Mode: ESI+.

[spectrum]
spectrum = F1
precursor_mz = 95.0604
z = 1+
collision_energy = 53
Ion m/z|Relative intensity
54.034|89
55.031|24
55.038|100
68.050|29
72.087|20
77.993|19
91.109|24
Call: The ion is C5H7N2+. Much of the strong signal is not assigned to this ion. RT = 22.1 min

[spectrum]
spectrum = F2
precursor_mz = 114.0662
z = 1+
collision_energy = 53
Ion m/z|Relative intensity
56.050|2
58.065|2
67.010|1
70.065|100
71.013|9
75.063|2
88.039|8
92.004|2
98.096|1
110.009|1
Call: C4H8N3O+; most likely C4H7N3O as [M+H]+. No structure assigned. RT = 21.8 min

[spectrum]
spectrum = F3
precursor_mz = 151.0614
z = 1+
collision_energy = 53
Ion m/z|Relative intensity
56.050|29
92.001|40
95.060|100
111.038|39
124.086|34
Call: Tentative composition C5H12NO2S+. What was isolated is the M+1 isotope of that ion. RT = 21.8 min

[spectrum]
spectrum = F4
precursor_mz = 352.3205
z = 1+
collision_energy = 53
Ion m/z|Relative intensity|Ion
51.055|9|
55.055|11|C4H7+
58.971|9|
66.932|11|
67.054|39|C5H7+
70.065|15|C4H8N+
71.962|11|
72.081|100|C4H10N+
73.084|24|
90.092|18|C4H12NO+
92.001|32|
92.006|16|
133.091|13|
218.778|13|
238.726|13|
273.954|14|
285.174|12|
Call: C22H42NO2+; most likely C22H41NO2 as [M+H]+. No structure assigned. Likely class: Fatty Acyls. This scan alone may not settle the call. RT = 21.8 min.
Possible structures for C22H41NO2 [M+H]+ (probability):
- 2-(dimethylamino)ethyl (9Z,12Z)-octadeca-9,12-dienoate, CCCCCC=CCC=CCCCCCCCC(=O)OCCN(C)C, p=0.23
- other, p=0.77

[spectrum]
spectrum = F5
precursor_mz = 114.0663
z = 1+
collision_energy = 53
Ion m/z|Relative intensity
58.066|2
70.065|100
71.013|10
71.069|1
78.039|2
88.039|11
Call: C4H8N3O+; most likely C4H7N3O as [M+H]+. No structure assigned. RT = 22.2 min

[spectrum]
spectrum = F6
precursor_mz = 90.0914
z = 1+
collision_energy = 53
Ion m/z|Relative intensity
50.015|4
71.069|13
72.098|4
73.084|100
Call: The ion is C4H12NO+. Much of the strong signal is not assigned to this ion. RT = 22.1 min

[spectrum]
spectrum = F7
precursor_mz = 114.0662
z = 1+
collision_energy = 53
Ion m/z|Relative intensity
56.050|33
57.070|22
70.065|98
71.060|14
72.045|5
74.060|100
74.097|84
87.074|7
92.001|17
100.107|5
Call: The ion is C4H8N3O+. This scan alone may not settle the call. RT = 22.0 min

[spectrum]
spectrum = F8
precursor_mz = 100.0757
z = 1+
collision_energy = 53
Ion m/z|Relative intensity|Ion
56.050|7|C3H6N+
57.045|7|
58.065|16|C3H8N+
61.029|33|
61.040|100|
70.065|5|C4H8N+
72.044|33|C3H6NO+
87.068|89|
Call: The ion is C5H10NO+. RT = 22.1 min

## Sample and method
Organism: Mus musculus
Mass spectrometer: Thermo Q Exactive Orbitrap
Study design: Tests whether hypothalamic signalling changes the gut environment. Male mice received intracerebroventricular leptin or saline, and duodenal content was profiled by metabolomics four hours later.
Material: duodenum intestinal content
Treatment: vehicle (saline)
Time: 4 h after injection
Sample: treatment group: Vehicle; sample source: Intestinal content
Title: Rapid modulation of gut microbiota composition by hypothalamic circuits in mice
